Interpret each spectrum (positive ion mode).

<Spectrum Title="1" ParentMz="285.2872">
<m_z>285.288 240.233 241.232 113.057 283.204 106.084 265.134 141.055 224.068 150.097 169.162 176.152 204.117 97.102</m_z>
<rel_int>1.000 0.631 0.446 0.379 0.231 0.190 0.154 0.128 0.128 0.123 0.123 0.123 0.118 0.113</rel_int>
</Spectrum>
Ion formula probably C17H37N2O+. A better scan would help confirm this. Much of the strong signal is not assigned to this ion. RT = 4.5 min

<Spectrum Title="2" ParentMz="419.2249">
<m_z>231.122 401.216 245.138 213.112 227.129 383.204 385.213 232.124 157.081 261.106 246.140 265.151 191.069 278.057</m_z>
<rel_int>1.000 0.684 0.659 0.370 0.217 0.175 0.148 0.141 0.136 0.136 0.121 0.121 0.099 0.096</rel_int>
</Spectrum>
Neutral losses: H2O to 401.216, 2 H2O to 383.204. Ion formula probably C20H35O9+. RT = 4.0 min

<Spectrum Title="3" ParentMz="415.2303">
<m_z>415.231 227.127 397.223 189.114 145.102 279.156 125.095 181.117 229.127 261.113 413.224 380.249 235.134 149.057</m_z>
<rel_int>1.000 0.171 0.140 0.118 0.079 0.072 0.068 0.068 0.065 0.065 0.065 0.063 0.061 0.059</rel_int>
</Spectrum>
Ion formula probably C21H35O8+. Possibly formed in the source. RT = 4.3 min

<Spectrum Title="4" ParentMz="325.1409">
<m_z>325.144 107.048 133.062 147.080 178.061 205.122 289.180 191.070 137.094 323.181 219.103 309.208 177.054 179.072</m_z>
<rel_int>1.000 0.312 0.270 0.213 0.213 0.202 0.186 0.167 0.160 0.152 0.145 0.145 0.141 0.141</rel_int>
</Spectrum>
Ion formula probably C20H21O4+. The call may need more than this one scan. RT = 4.4 min

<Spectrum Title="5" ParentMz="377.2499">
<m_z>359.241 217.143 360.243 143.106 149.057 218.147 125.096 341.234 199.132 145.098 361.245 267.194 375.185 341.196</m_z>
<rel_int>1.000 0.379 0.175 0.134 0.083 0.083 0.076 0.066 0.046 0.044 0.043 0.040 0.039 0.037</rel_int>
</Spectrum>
Neutral losses: H2O to 359.241. Fragment formulas: 359.241 C19H35O6+, 217.143 C11H21O4+. Ion formula probably C19H37O7+. RT = 3.9 min

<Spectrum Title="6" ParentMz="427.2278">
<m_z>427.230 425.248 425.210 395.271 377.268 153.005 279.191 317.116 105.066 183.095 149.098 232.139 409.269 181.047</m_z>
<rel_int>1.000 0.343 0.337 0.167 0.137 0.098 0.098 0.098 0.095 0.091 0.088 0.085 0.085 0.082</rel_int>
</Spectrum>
The ion is C20H36NaO8+. This ion alone may not settle the call. RT = 4.1 min

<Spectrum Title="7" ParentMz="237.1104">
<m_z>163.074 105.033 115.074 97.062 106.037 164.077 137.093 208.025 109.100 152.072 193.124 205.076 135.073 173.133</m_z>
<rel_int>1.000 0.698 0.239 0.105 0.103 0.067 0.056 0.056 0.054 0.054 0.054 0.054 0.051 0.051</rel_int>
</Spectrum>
C13H17O4+; most likely C13H16O4 as [M+H]+. No structure assigned. A better scan would help confirm this. Estimated probability 0.78. RT = 4.2 min.
Chance of each structure for C13H16O4 [M+H]+: 3-propanoyloxypropyl benzoate, CCC(=O)OCCCOC(=O)c1ccccc1 (0.08) | CC(=O)COCC(C)OC(=O)c1ccccc1 (in silico) (0.04) | something else (0.88)

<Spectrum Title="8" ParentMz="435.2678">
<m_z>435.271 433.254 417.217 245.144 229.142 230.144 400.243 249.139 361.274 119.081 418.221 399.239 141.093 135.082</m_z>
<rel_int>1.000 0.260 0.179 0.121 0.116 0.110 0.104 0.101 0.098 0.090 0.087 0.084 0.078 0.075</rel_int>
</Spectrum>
Ion formula probably C23H40NaO6+. This ion alone may not settle the call. RT = 4.5 min

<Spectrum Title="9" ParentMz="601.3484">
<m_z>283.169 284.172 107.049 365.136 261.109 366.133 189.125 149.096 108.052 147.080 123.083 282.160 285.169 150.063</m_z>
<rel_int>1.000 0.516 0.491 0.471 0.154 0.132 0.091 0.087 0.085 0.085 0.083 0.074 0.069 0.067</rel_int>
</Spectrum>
Ion formula probably C38H49O6+. A better scan would help confirm this. Estimated probability 0.73. RT = 4.3 min

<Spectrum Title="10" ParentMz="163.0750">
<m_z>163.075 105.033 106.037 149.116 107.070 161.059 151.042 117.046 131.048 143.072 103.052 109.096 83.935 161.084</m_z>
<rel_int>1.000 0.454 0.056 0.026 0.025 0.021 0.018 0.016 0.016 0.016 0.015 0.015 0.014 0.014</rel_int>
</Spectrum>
The ion is C10H11O2+. A better scan would help confirm this. Estimated probability 0.96. RT = 3.9 min.
Chance of each structure for C10H10O2 [M+H]+: Benzoylacetone, CC(=O)CC(=O)c1ccccc1 (0.26) | Allyl benzoate, C=CCOC(=O)c1ccccc1 (0.18) | something else (0.56)

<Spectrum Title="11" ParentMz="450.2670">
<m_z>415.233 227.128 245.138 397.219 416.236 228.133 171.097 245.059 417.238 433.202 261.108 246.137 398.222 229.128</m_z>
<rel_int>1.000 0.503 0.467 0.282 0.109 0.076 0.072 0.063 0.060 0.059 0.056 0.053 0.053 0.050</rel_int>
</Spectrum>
Ion formula probably C21H40NO9+. RT = 4.3 min

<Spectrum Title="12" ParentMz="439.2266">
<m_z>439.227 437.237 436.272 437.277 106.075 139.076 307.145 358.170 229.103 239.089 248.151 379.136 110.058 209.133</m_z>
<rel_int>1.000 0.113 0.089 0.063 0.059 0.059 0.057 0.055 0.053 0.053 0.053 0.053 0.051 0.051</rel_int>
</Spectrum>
Ion formula probably C21H36NaO8+. This ion alone may not settle the call. Estimated probability 0.70. RT = 4.6 min

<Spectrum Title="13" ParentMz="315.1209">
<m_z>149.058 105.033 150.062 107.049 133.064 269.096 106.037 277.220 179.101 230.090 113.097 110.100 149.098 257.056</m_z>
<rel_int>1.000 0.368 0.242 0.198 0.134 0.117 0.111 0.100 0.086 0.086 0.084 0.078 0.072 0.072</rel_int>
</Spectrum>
Ion formula probably C18H19O5+. Estimated probability 0.58. RT = 4.3 min.
Chance of each structure for C18H18O5 [M+H]+: Diethylene glycol dibenzoate, O=C(OCCOCCOC(=O)c1ccccc1)c1ccccc1 (0.43) | something else (0.57)

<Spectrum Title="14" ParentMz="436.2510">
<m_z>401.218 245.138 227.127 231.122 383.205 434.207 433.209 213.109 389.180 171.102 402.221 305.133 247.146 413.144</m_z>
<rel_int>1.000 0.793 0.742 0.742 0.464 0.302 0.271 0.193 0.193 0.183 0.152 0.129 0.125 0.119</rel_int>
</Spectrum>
Ion formula probably C20H38NO9+. RT = 4.0 min

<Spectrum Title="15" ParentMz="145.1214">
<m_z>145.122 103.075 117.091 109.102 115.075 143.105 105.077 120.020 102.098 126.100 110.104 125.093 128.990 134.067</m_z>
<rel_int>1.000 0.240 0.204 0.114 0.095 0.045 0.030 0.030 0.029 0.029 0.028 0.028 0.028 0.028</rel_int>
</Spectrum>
Neutral losses: C2H4 to 117.091, C3H6 to 103.075. C8H17O2+; most likely C8H16O2 as [M+H]+. No structure assigned. A better scan would help confirm this. Estimated probability 0.75. RT = 4.3 min.
Chance of each structure for C8H16O2 [M+H]+: Valproic acid, CCCC(CCC)C(=O)O (0.31) | Methyl heptanoate, CCCCCCC(=O)OC (0.09) | octanoate, CCCCCCCC(=O)O (0.08) | 2-Methylheptanoic acid, CCCCCC(C)C(=O)O (0.06) | 2-Ethylhexanoic acid, CCCCC(CC)C(=O)O (0.05) | something else (0.41)

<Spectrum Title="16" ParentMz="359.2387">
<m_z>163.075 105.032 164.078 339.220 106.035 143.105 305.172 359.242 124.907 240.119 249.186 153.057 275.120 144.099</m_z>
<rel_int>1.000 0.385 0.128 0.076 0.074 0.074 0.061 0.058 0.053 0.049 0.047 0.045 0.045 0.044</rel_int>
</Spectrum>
Ion formula probably C19H35O6+. This ion alone may not settle the call. Estimated probability 0.76. RT = 3.9 min

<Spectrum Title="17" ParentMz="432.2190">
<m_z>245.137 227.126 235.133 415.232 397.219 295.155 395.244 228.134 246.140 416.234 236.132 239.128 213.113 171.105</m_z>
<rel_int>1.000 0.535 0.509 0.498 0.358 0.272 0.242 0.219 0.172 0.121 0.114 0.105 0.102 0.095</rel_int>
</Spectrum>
Ion formula probably C20H34NO9+. A better scan would help confirm this. Estimated probability 0.80. RT = 4.2 min

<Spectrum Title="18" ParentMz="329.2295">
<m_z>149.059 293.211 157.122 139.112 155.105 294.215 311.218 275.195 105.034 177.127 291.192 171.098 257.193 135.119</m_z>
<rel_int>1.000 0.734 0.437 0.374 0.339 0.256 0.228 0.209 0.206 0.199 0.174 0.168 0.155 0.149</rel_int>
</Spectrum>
Neutral losses: H2O to 311.218, 3 H2O to 275.195. Ion formula probably C18H33O5+. Estimated probability 0.58. RT = 4.4 min

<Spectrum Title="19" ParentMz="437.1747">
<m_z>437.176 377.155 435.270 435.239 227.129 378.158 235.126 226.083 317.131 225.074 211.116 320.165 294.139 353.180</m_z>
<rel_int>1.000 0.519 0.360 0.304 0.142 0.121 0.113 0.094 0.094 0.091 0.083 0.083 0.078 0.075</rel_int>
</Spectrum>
Neutral losses: C2H4O2 to 377.155. Ion formula probably C20H30NaO9+. A better scan would help confirm this. RT = 4.2 min

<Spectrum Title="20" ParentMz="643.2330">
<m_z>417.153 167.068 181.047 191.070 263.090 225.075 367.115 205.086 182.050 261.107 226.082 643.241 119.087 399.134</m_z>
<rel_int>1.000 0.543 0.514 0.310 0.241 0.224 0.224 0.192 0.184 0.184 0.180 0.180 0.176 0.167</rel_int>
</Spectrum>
Ion formula probably C33H39O13+. A better scan would help confirm this. Estimated probability 0.73. RT = 4.0 min

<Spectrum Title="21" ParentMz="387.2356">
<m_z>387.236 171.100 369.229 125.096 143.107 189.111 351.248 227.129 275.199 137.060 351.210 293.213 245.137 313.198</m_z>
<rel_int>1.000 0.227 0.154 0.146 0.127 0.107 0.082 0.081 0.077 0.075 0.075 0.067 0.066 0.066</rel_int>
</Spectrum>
Neutral losses: 2 H2O to 351.210. Ion formula probably C20H35O7+. This ion alone may not settle the call. Estimated probability 0.84. RT = 4.1 min

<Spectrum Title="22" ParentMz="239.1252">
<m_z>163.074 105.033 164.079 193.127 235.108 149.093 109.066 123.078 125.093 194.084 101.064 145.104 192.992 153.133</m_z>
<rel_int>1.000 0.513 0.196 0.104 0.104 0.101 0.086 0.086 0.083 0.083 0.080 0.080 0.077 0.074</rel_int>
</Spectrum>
C13H19O4+; most likely C13H18O4 as [M+H]+. No structure assigned. Likely class: Benzene and substituted derivatives. A better scan would help confirm this. Estimated probability 0.93. RT = 3.9 min.
Chance of each structure for C13H18O4 [M+H]+: 1-(2-hydroxypropoxy)propan-2-yl benzoate, CC(O)COCC(C)OC(=O)c1ccccc1 (0.30) | 3-(3-hydroxypropoxy)propyl benzoate, O=C(OCCCOCCCO)c1ccccc1 (0.11) | 2-(2-hydroxypropoxy)propyl benzoate, CC(O)COC(C)COC(=O)c1ccccc1 (0.05) | 1-(1-hydroxypropan-2-yloxy)propan-2-yl benzoate, CC(CO)OCC(C)OC(=O)c1ccccc1 (0.05) | 2-(1-hydroxypropan-2-yloxy)propyl benzoate, CC(CO)OC(C)COC(=O)c1ccccc1 (0.03) | something else (0.46)

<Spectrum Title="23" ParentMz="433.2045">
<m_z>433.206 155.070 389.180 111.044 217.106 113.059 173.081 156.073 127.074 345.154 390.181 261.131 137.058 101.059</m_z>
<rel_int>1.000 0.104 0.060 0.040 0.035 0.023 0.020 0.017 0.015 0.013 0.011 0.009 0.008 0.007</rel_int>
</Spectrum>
Peaks explained: 389.180 C18H29O9+, 217.106 C10H17O5+, 173.081 C8H13O4+, 155.070 C8H11O3+, 113.059 C6H9O2+, 111.044 C6H7O2+. [M+H]+ of C20H32O10; best candidate, uncertain: 1,4,7,14,17,20-hexaoxacyclohexacosane-8,13,21,26-tetrone, O=C1CCCCC(=O)OCCOCCOC(=O)CCCCC(=O)OCCOCCO1. Likely class: Carboxylic acids and derivatives. Estimated probability 0.65. RT = 4.0 min.
Chance of each structure for C20H32O10 [M+H]+: 1,4,7,14,17,20-hexaoxacyclohexacosane-8,13,21,26-tetrone, O=C1CCCCC(=O)OCCOCCOC(=O)CCCCC(=O)OCCOCCO1 (0.65) | something else (0.35)

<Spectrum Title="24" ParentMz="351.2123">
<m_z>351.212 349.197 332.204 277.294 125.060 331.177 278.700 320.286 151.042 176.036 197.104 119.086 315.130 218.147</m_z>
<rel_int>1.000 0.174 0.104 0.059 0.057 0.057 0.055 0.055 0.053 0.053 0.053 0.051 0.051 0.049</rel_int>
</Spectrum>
Ion formula probably C18H32NaO5+. This ion alone may not settle the call. RT = 4.3 min

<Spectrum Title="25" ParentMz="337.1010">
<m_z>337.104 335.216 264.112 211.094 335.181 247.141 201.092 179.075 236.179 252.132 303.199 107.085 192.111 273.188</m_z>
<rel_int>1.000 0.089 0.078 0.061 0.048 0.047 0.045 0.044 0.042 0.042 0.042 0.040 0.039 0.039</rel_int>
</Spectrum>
Ion formula probably C18H18NaO5+. This ion alone may not settle the call. RT = 4.3 min

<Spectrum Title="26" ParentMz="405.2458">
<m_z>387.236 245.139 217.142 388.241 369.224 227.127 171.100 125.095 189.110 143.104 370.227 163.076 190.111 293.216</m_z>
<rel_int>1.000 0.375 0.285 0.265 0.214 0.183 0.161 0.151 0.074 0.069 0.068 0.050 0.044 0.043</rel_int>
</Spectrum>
Neutral losses: H2O to 387.236, 2 H2O to 369.224. Ion formula probably C20H37O8+. RT = 4.1 min

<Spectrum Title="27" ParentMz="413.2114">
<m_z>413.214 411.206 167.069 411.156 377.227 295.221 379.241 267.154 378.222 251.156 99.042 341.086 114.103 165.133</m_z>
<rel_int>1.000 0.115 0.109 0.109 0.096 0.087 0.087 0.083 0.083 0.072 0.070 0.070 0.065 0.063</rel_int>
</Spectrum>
Neutral losses: C6H10O4 to 267.154, C6H10O5 to 251.156. The ion is C19H34NaO8+. This ion alone may not settle the call. RT = 3.9 min

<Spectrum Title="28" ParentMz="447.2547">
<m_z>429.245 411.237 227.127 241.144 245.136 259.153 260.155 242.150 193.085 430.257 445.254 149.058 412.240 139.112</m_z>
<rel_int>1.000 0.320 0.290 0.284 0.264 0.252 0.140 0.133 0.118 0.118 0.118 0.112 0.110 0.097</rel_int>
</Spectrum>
Neutral losses: H2O to 429.245. Main product ions: 429.245 C22H37O8+, 411.237 C22H35O7+, 259.153 C13H23O5+, 245.136 C12H21O5+, 241.144 C13H21O4+, 227.127 C12H19O4+. Ion formula probably C22H39O9+. RT = 4.5 min

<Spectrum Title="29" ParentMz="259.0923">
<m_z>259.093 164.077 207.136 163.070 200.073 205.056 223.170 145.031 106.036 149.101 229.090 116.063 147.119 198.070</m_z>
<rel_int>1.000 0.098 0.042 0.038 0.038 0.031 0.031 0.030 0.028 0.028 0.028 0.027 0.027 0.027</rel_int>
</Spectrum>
Ion formula probably C13H16NaO4+. This ion alone may not settle the call. RT = 4.2 min

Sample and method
Sample origin: Homo sapiens
MS platform: maXis
Sample: material: skin swab
Project: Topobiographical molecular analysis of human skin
